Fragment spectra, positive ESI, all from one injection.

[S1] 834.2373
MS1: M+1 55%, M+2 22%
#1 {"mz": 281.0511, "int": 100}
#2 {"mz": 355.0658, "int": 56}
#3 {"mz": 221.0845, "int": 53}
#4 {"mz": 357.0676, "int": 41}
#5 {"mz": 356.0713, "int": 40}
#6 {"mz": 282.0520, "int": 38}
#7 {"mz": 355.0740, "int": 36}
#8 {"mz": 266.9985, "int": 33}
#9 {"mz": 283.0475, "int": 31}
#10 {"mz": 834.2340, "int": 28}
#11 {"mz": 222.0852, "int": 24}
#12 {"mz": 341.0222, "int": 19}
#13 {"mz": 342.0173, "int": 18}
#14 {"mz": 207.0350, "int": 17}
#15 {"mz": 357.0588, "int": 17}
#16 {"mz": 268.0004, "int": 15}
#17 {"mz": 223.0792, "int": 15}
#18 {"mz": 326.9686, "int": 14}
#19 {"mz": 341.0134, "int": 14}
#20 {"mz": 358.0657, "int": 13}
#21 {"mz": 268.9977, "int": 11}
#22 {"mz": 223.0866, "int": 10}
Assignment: Likely siloxane background ion. Estimated probability 0.95. tR 0.1 min. CE 15.

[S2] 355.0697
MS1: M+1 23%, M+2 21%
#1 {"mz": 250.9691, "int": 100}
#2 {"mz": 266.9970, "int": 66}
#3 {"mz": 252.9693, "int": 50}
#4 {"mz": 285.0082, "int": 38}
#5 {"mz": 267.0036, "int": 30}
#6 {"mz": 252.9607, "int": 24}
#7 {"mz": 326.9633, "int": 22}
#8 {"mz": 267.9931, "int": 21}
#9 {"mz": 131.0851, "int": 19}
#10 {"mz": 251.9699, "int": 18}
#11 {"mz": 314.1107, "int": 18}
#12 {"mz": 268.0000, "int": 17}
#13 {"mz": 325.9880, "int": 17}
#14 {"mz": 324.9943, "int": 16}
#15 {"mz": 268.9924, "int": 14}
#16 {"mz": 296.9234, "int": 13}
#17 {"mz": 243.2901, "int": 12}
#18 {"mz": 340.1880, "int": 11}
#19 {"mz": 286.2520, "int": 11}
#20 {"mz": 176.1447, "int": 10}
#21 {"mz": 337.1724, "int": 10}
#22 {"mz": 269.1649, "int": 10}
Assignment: Fragments with one fitting formula: 131.0851 C10H11+. tR 0.2 min. CE 15.

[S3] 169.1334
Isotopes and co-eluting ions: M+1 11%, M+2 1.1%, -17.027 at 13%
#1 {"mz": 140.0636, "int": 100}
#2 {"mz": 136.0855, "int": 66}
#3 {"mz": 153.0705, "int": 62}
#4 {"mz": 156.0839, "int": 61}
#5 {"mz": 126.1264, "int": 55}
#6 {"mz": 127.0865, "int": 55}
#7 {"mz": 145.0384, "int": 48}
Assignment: Ion formula probably C9H17N2O+. This scan alone may not settle the call. Some main peaks are unassigned, so the spectrum may be mixed. tR 0.9 min. CE 15.

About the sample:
Mass spectrometer: Waters SYNAPT G2-S
